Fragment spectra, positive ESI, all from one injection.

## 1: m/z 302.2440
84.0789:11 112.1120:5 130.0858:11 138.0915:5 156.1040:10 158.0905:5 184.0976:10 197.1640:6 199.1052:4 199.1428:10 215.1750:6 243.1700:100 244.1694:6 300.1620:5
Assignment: Tentative composition C15H32N3O3+. Confidence 0.64. Observed at 0.2 min.
Peak assignments: 112.1120 C7H14N+ (C8H18N2O3 lost); 130.0858 C6H12NO2+ (C9H20N2O lost); 138.0915 C8H12NO+ (C7H20N2O2 lost); 197.1640 C11H21N2O+ (C4H11NO2 lost); 199.1428 C10H19N2O2+ (C5H13NO lost); 215.1750 C11H23N2O2+ (C4H9NO lost); 243.1700 C12H23N2O3+ (C3H9N lost)

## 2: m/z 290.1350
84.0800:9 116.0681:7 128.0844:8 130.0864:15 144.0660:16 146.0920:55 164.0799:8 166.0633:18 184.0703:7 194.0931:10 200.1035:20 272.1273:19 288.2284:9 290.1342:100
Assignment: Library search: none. No formula scored well. Fragments with one fitting formula: 130.0864 C6H12NO2+, 84.0800 C5H10N+. Often a marker: 84.0800 (lysine or pipecolate immonium); isomers are possible. Observed at 0.2 min.

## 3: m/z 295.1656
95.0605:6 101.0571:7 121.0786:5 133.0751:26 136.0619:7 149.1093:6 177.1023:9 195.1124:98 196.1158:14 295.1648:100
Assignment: Tentative composition C15H23N2O4+. Confidence 0.61. Observed at 2.4 min.
Peak assignments: 95.0605 C5H7N2+; 133.0751 C8H9N2+ (C7H14O4 lost); 177.1023 C10H13N2O+ (C5H10O3 lost); 195.1124 C10H15N2O2+ (C5H8O2 lost); 295.1648 C15H23N2O4+ (precursor)

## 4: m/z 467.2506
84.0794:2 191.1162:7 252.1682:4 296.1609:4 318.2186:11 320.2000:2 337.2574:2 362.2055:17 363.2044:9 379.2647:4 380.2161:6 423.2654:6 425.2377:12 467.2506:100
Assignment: Tentative composition C22H35N4O7+. Confidence 0.58. Observed at 2.6 min.
Structure candidates for C22H34N4O7 [M+H]+, most likely first: CC(=O)NC(CCCCN=c1ccn(CCCCC(NC(C)=O)C(=O)O)c(C)c1O)C(=O)O: 0.23; none of these: 0.77
Peak assignments: 84.0794 C5H10N+; 191.1162 C11H15N2O+; 252.1682 C13H22N3O2+; 320.2000 C20H24N4+•; 337.2574 C18H33N4O2+ (C4H2O5 lost); 362.2055 C19H28N3O4+ (C3H7NO3 lost); 363.2044 C20H29NO5+•; 380.2161 C19H30N3O5+ (C3H5NO2 lost); 425.2377 C20H33N4O6+ (C2H2O lost); 467.2506 C22H35N4O7+ (precursor)

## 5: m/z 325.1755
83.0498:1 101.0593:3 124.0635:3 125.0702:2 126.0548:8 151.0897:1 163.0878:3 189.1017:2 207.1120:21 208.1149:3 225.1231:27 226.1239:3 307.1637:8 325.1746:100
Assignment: Ion C16H25N2O5+, likely [M+H]+ of C16H24N2O5; structure open. A better scan would help confirm this. Confidence 0.73. Observed at 2.8 min.
Structure candidates for C16H24N2O5 [M+H]+, most likely first: Z-DAP(BOC)-OL, CC(C)(C)OC(=O)NCC(CO)NC(=O)OCc1ccccc1: 0.09; CC(C)(C)OC(=O)NC(CO)CNC(=O)OCc1ccccc1: 0.06; none of these: 0.85
Peak assignments: 83.0498 C5H7O+; 101.0593 C5H9O2+; 124.0635 C6H8N2O+•; 125.0702 C6H9N2O+; 126.0548 C6H8NO2+ (C10H17NO3 lost); 189.1017 C11H13N2O+ (C5H12O4 lost); 207.1120 C11H15N2O2+ (C5H10O3 lost); 225.1231 C11H17N2O3+ (C5H8O2 lost); 307.1637 C16H23N2O4+ (H2O lost); 325.1746 C16H25N2O5+ (precursor)

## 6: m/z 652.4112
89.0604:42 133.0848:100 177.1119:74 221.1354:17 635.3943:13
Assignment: Likely HO-PEG14-OH, OCCOCCOCCOCCOCCOCCOCCOCCOCCOCCOCCOCCOCCOCCO (C28H58O15, [M+NH4]+). Likely class: Organooxygen compounds. Confidence 0.83. Observed at 3.5 min.
Structure candidates for C28H58O15 [M+NH4]+, most likely first: HO-PEG14-OH, OCCOCCOCCOCCOCCOCCOCCOCCOCCOCCOCCOCCOCCOCCO: 0.83; none of these: 0.17
Peak assignments: 89.0604 C4H9O2+ from *CCOCCO; 133.0848 C6H13O3+ from *CCOCCOCCO; 177.1119 C8H17O4+ from *CCOCCOCCOCCO

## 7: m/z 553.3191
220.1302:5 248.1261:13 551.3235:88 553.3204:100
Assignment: Tentative composition C31H43N4O5+. The selected precursor is its M+2 isotope peak. Confidence 0.70. Observed at 3.5 min.

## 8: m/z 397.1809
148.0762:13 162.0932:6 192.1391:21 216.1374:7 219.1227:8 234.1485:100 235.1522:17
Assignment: Tentative composition C19H29N2O5S+. Confidence 0.56. Observed at 3.7 min.
Peak assignments: 148.0762 C9H10NO+; 162.0932 C7H16NOS+; 216.1374 C14H18NO+ (C5H11NO4S lost); 219.1227 C10H19O5+ (C9H10N2S lost); 234.1485 C14H20NO2+ (C5H9NO3S lost)

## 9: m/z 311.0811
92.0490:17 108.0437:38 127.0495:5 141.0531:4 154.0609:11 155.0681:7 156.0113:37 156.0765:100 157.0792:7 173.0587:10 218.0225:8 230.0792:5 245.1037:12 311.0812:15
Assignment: Likely Sulfadimethoxine, COc1cc(NS(=O)(=O)c2ccc(N)cc2)nc(OC)n1 (C12H14N4O4S, [M+H]+). Likely class: Benzene and substituted derivatives. Confidence 0.79. Observed at 3.9 min.
Structure candidates for C12H14N4O4S [M+H]+, most likely first: Sulfadimethoxine, COc1cc(NS(=O)(=O)c2ccc(N)cc2)nc(OC)n1: 0.79; sulphamoprine, COc1cc(OC)nc(NS(=O)(=O)c2ccc(N)cc2)n1: 0.09; Sulfadoxine, COc1ncnc(NS(=O)(=O)c2ccc(N)cc2)c1OC: 0.05; none of these: 0.07
Peak assignments: 92.0490 C6H6N+ from *c1ccc(N)cc1; 108.0437 C6H6NO+; 127.0495 C5H7N2O2+ (C7H8N2O2S lost); 141.0531 C7H9O3+ (C5H6N4OS lost); 154.0609 C6H8N3O2+ from *Nc1cc(OC)nc(OC)n1; 156.0113 C6H6NO2S+ from *S(=O)(=O)c1ccc(N)cc1; 156.0765 C6H10N3O2+ from *Nc1cc(OC)nc(OC)n1; 218.0225 C6H8N3O4S+ from *S(=O)(=O)Nc1cc(OC)nc(OC)n1; 245.1037 C12H13N4O2+ (H2O2S lost); 311.0812 C12H15N4O4S+ (precursor)

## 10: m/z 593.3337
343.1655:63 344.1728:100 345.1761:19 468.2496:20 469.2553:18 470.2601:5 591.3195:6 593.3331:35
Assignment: Ion C33H45N4O6+, likely [M+H]+ of C33H44N4O6; structure open. Confidence 0.88. Observed at 4.1 min.
Structure candidates for C33H44N4O6 [M+H]+, most likely first: CCC1=C(C)C(=O)NC1CC1=NC(=Cc2[nH]c(CC3NC(=O)C(CC)C3C)c(C)c2CCC(=O)O)C(CCC(=O)O)=C1C (in silico): 0.12; CCC=C(C)C(Cc1[nH]c(C=C2N=C(CC3NC(=O)C(C)=C3CC)C(C)=C2CCC(=O)O)c(CCC(=O)O)c1C)NC=O: 0.04; none of these: 0.84
Peak assignments: 344.1728 C22H22N3O+; 469.2553 C28H37O6+ (C5H8N4 lost); 593.3331 C33H45N4O6+ (precursor)

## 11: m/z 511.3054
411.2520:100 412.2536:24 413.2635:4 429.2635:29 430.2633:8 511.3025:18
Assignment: Tentative composition C29H44NaO6+. Another ion of the same compound would help confirm this. Confidence 0.67. Observed at 4.5 min.
Peak assignments: 413.2635 C24H38NaO4+ (C5H6O2 lost); 429.2635 C26H37O5+ (C3H7NaO lost); 511.3025 C29H44NaO6+ (precursor)

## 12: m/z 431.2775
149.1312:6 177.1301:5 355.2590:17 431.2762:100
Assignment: Tentative composition C24H40NaO5+. Confidence 0.64. Observed at 4.8 min.
Peak assignments: 149.1312 C11H17+; 355.2590 C22H36NaO2+ (C2H4O3 lost); 431.2762 C24H40NaO5+ (precursor)

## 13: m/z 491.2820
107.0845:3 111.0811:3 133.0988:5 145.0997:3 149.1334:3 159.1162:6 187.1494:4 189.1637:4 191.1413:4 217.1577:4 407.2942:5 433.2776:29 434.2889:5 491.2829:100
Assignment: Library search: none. No formula scored well. Fragments with one fitting formula: 159.1162 C12H15+, 111.0811 C7H11O+. Observed at 5.1 min.

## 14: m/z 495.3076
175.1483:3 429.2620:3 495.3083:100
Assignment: Ion C29H44NaO5+, likely [M+Na]+ of C29H44O5; structure open. Another ion of the same compound would help confirm this. Confidence 0.83. Observed at 5.2 min.
Peak assignments: 175.1483 C13H19+; 495.3083 C29H44NaO5+ (precursor)

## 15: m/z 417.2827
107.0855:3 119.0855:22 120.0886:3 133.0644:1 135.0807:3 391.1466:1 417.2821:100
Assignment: Tentative composition C20H42NaO7+. Another ion of the same compound would help confirm this. Confidence 0.67. Observed at 5.8 min.
Peak assignments: 107.0855 C8H11+; 119.0855 C9H11+; 133.0644 C9H9O+; 135.0807 C9H11O+; 417.2821 C20H42NaO7+ (precursor)

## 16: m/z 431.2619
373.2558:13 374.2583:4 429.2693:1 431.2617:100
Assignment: Tentative composition C20H40NaO8+. Confidence 0.53. Observed at 5.9 min.

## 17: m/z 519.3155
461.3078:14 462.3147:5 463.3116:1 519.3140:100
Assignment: Tentatively CCCCCCCCOCCOCCOCCOCCOCCOCCOCCOCC(=O)O (C24H48O10, [M+Na]+). Likely class: Carboxylic acids and derivatives. Confidence 0.60. Observed at 5.9 min.
Structure candidates for C24H48O10 [M+Na]+, most likely first: CCCCCCCCOCCOCCOCCOCCOCCOCCOCCOCC(=O)O: 0.60; none of these: 0.40

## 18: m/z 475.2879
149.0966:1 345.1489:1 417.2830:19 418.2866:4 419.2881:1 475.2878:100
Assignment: Tentatively CCCCCCCCOCCOCCOCCOCCOCCOCCOCC(=O)O (C22H44O9, [M+Na]+). A better scan would help confirm this. Confidence 0.57. Observed at 5.9 min.
Structure candidates for C22H44O9 [M+Na]+, most likely first: CCCCCCCCOCCOCCOCCOCCOCCOCCOCC(=O)O: 0.57; none of these: 0.43
Peak assignments: 149.0966 C10H13O+; 345.1489 C14H26NaO8+ (C8H18O lost); 475.2878 C22H44NaO9+ (precursor)

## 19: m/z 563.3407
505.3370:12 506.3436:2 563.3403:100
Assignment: Tentatively CCCCCCCCOCCOCCOCCOCCOCCOCCOCCOCCOCC(=O)O (C26H52O11, [M+Na]+). A better scan would help confirm this. Confidence 0.60. Observed at 5.9 min.
Structure candidates for C26H52O11 [M+Na]+, most likely first: CCCCCCCCOCCOCCOCCOCCOCCOCCOCCOCCOCC(=O)O: 0.60; none of these: 0.40
Peak assignments: 505.3370 C26H49O9+ (H3NaO2 lost); 563.3403 C26H52NaO11+ (precursor)

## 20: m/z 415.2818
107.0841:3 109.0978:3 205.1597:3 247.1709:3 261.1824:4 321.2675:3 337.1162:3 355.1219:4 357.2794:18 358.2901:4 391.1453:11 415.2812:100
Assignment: Ion C24H40NaO4+, likely [M+Na]+ of C24H40O4; structure open. Observed at 6.0 min.

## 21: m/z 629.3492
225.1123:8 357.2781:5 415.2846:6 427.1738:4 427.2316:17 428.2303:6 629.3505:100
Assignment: Tentative composition C30H54NaO12+. Confidence 0.76. Observed at 6.0 min.
Peak assignments: 225.1123 C12H17O4+; 427.1738 C15H32NaO12+; 629.3505 C30H54NaO12+ (precursor)

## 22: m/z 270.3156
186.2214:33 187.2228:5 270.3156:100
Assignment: The ion is C18H40N+. Confidence 1.00. Observed at 6.2 min.
Peak assignments: 186.2214 C12H28N+ (C6H12 lost); 270.3156 C18H40N+ (precursor)

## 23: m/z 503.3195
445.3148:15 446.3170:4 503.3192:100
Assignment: Tentative composition C24H48NaO9+. Confidence 0.59. Observed at 6.6 min.
Structure candidates for C24H48O9 [M+Na]+, most likely first: CCCCCCCCCCOCCOCCOCCOCCOCCOCCOCC(=O)O: 0.43; none of these: 0.57

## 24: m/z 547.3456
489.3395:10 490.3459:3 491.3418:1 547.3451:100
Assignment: Ion C26H52NaO10+, likely [M+Na]+ of C26H52O10; structure open. Confidence 0.82. Observed at 6.6 min.
Structure candidates for C26H52O10 [M+Na]+, most likely first: CCCCCCCCCCOCCOCCOCCOCCOCCOCCOCCOCC(=O)O: 0.46; none of these: 0.54

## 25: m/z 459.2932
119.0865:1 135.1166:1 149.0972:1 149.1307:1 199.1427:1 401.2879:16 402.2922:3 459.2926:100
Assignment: Ion C22H44NaO8+, likely [M+Na]+ of C22H44O8; structure open. Confidence 0.71. Observed at 6.6 min.
Structure candidates for C22H44O8 [M+Na]+, most likely first: CCCCCCCCCCOCCOCCOCCOCCOCCOCC(=O)O: 0.45; none of these: 0.55
Peak assignments: 135.1166 C10H15+; 149.1307 C11H17+; 459.2926 C22H44NaO8+ (precursor)

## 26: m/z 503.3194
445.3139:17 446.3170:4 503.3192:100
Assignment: Ion C24H48NaO9+, likely [M+Na]+ of C24H48O9; structure open. Confidence 0.73. Observed at 6.7 min.
Structure candidates for C24H48O9 [M+Na]+, most likely first: CCCCCCCCCCOCCOCCOCCOCCOCCOCCOCC(=O)O: 0.45; none of these: 0.55

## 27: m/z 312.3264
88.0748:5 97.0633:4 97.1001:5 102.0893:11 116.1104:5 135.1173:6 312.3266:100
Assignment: Ion C20H42NO+, likely [M+H]+ of C20H41NO; structure open. Likely class: Fatty Acyls. Confidence 0.94. Observed at 9.2 min.
Peak assignments: 88.0748 C4H10NO+; 97.0633 C6H9O+; 97.1001 C7H13+; 135.1173 C10H15+ (C10H27NO lost); 312.3266 C20H42NO+ (precursor)

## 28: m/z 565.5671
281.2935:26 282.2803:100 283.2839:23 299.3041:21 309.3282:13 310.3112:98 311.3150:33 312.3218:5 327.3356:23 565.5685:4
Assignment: The ion is C36H73N2O2+. Observed at 9.6 min.

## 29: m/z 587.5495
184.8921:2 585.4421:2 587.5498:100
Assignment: The ion is C36H72N2NaO2+. Another ion of the same compound would help confirm this. Observed at 9.7 min.

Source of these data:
Species: Mus musculus
Instrument: maXis
This injection: method: C18 UHPLC maXis positive; latitude and longitude as deposited: 34.15 N, 118.14 W; treatment: DREADD stimulation; time: post-injection day 9; extract: 50% methanol; genotype: TH-Cre; material: fecal pellet
Data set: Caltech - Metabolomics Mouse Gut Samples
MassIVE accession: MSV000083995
